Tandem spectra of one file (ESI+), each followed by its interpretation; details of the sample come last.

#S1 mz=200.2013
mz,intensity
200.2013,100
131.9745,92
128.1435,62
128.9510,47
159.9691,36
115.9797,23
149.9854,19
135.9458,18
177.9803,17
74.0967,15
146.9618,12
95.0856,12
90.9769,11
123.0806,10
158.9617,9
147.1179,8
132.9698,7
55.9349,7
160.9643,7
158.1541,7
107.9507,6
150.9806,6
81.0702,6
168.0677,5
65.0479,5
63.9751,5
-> The ion is C12H26NO+. A better scan would help confirm this. Much of the strong signal is not assigned to this ion. RT = 310 s

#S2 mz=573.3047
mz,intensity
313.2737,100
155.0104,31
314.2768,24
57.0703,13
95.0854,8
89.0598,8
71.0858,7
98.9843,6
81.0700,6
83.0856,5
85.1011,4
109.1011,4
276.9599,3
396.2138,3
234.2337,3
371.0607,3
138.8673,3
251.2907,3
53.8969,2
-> Likely the lipid LPI 16:0 (C25H49O12P, [M+H]+). RT = 317 s.
Annotated peaks: 57.0703 C4H9+; 71.0858 C5H11+; 81.0700 C6H9+; 83.0856 C6H11+; 89.0598 C4H9O2+; 95.0854 C7H11+; 98.9843 H4O4P+; 155.0104 C3H8O5P+; 313.2737 C19H37O3+

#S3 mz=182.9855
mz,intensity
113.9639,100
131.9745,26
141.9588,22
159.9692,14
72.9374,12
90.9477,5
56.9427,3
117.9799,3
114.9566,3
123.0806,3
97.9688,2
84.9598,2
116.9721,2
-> Likely inorganic or metal-containing ion. RT = 318 s

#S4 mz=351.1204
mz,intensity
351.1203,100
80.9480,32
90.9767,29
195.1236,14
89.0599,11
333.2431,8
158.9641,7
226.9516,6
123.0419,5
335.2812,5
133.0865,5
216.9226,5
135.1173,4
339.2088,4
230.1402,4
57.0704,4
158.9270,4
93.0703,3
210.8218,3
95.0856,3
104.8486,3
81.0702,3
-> The ion is C19H20NaO5+. This ion alone may not settle the call. RT = 318 s

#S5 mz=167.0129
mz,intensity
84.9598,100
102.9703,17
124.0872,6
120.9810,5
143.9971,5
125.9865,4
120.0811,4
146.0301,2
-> Likely inorganic or metal-containing ion. RT = 319 s

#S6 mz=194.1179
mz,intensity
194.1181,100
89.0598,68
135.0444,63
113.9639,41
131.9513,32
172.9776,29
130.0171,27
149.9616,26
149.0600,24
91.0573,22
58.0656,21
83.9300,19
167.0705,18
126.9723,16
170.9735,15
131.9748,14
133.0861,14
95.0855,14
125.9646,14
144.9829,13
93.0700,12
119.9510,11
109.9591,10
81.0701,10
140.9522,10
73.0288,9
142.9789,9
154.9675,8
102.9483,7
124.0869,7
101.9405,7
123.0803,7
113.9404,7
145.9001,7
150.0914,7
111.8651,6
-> The ion is C11H16NO2+. A better scan would help confirm this. Much of the strong signal is not assigned to this ion. RT = 308 s

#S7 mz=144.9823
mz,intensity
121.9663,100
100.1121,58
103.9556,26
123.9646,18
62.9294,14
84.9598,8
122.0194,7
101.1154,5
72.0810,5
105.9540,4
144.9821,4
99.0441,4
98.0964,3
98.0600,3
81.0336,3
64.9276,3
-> Likely inorganic or metal-containing ion. A better scan would help confirm this. RT = 316 s

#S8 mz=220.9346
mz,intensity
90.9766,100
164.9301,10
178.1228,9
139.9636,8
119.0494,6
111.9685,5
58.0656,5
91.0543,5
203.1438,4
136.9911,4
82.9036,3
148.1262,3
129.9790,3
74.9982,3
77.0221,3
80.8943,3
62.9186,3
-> Likely inorganic or metal-containing ion. RT = 315 s

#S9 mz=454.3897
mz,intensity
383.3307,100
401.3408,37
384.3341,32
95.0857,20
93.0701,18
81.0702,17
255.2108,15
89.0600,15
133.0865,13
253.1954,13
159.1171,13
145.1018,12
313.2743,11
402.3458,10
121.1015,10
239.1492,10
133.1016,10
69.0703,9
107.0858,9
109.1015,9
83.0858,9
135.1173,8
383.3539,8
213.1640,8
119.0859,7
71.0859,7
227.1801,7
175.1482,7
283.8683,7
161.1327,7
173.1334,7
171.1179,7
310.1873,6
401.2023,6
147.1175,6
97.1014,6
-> Likely 5beta-cholestane-3alpha,7alpha,12alpha,26-tetrol, CC(CO)CCCC(C)C1CCC2C3C(O)CC4CC(O)CCC4(C)C3CC(O)C12C or a close isomer (C27H48O4, [M+NH4]+). Class: Steroids and steroid derivatives. RT = 310 s.
Structure candidates for C27H48O4 [M+NH4]+, most likely first: 5beta-cholestane-3alpha,7alpha,12alpha,26-tetrol, CC(CO)CCCC(C)C1CCC2C3C(O)CC4CC(O)CCC4(C)C3CC(O)C12C (0.40); 5beta-Cholestane-3alpha,7alpha,12alpha,23-tetrol, CC(C)CC(O)CC(C)C1CCC2C3C(O)CC4CC(O)CCC4(C)C3CC(O)C12C (0.05); Cholestane-3,7,12,25-tetrol, CC(CCCC(C)(C)O)C1CCC2C3C(O)CC4CC(O)CCC4(C)C3CC(O)C12C (0.04); 5alpha-Cholestane-3alpha,7alpha,16alpha,26-tetrol, CC(CO)CCCC(C)C1C(O)CC2C3C(O)CC4CC(O)CCC4(C)C3CCC21C (0.04); 5beta-cholestane-3alpha,7alpha,12alpha,24-tetrol, CC(C)C(O)CCC(C)C1CCC2C3C(O)CC4CC(O)CCC4(C)C3CC(O)C12C (0.03); none of these (0.44)
Annotated peaks: 69.0703 C5H9+; 71.0859 C5H11+; 81.0702 C6H9+; 83.0858 C6H11+; 93.0701 C7H9+; 95.0857 C7H11+; 97.1014 C7H13+; 107.0858 C8H11+; 109.1015 C8H13+; 119.0859 C9H11+; 121.1015 C9H13+; 133.1016 C10H13+; 135.1173 C10H15+; 145.1018 C11H13+; 147.1175 C11H15+; 159.1171 C12H15+; 161.1327 C12H17+; 171.1179 C13H15+; 173.1334 C13H17+; 175.1482 C13H19+; 213.1640 C16H21+; 227.1801 C17H23+; 313.2743 C19H37O3+ loss of C8H15NO; 383.3307 C27H43O+ loss of H9NO3; 383.3539 C24H47O3+ loss of C3H5NO; 401.3408 C27H45O2+ loss of 2 H2O + NH3

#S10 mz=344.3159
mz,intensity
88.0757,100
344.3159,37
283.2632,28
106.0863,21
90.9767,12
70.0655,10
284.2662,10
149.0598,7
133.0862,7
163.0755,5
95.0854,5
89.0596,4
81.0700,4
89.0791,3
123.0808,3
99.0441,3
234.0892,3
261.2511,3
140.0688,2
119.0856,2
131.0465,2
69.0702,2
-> [M+H]+ of C20H41NO3; a weak lead is N,N-bis(2-hydroxyethyl)hexadecanamide, CCCCCCCCCCCCCCCC(=O)N(CCO)CCO or something close to it. RT = 315 s.
Structure candidates for C20H41NO3 [M+H]+, most likely first: N,N-bis(2-hydroxyethyl)hexadecanamide, CCCCCCCCCCCCCCCC(=O)N(CCO)CCO (0.63); 2-(2-hydroxyethylamino)ethyl hexadecanoate, CCCCCCCCCCCCCCCC(=O)OCCNCCO (in silico) (0.04); none of these (0.33)
Annotated peaks: 70.0655 C4H8N+; 81.0700 C6H9+; 88.0757 C4H10NO+; 95.0854 C7H11+; 106.0863 C4H12NO2+; 283.2632 C18H35O2+ loss of C2H7NO; 344.3159 C20H42NO3+ (precursor)

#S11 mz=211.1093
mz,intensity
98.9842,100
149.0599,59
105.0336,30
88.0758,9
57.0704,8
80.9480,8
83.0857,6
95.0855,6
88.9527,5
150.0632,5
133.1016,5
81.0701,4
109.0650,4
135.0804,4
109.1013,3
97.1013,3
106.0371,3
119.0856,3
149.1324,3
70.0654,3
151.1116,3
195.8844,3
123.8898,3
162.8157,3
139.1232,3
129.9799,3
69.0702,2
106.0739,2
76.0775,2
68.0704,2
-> Ion formula probably C8H20O4P+. RT = 317 s.
Structure candidates for C8H19O4P [M+H]+, most likely first: Di-n-butyl phosphate, CCCCOP(=O)(O)OCCCC (0.30); none of these (0.70)
Annotated peaks: 57.0704 C4H9+ loss of C4H11O4P; 81.0701 C6H9+ loss of C2H11O4P; 83.0857 C6H11+ loss of C2H9O4P; 95.0855 C7H11+ loss of CH9O4P; 98.9842 H4O4P+ loss of C8H16; 109.0650 C7H9O+ loss of CH11O3P

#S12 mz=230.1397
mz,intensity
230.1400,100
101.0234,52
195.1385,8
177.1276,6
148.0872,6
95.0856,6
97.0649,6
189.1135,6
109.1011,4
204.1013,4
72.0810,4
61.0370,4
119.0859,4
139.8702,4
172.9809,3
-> Ion formula probably C12H16N5+. This spectrum alone may not be enough to confirm it. RT = 317 s

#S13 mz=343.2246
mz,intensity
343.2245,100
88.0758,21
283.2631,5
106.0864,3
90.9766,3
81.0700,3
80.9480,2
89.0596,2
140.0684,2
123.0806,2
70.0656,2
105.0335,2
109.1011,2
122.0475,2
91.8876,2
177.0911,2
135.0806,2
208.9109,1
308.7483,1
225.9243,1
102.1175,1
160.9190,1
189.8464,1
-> Ion formula probably C20H32NaO3+. A better scan would help confirm this. RT = 319 s

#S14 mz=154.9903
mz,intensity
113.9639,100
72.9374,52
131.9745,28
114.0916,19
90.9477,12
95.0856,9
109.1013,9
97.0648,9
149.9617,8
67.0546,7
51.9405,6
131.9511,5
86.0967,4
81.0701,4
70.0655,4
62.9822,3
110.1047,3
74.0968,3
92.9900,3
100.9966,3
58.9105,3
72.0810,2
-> Likely iron adduct ion: FeC4H7N2O+. RT = 309 s

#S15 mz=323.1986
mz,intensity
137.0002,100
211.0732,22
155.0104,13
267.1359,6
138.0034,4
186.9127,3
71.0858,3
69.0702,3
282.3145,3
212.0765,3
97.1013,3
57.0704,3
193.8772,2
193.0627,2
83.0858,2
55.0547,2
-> Likely butyl 3-dibutoxyphosphorylpropanoate, CCCCOC(=O)CCP(=O)(OCCCC)OCCCC (C15H31O5P, [M+H]+). Class: Organic phosphonic acids and derivatives. RT = 320 s.
Structure candidates for C15H31O5P [M+H]+, most likely first: butyl 3-dibutoxyphosphorylpropanoate, CCCCOC(=O)CCP(=O)(OCCCC)OCCCC (0.72); none of these (0.28)
Annotated peaks: 137.0002 C3H6O4P+ loss of C12H26O; 155.0104 C3H8O5P+ loss of C12H24; 211.0732 C7H16O5P+ loss of C8H16; 267.1359 C11H24O5P+ loss of C4H8
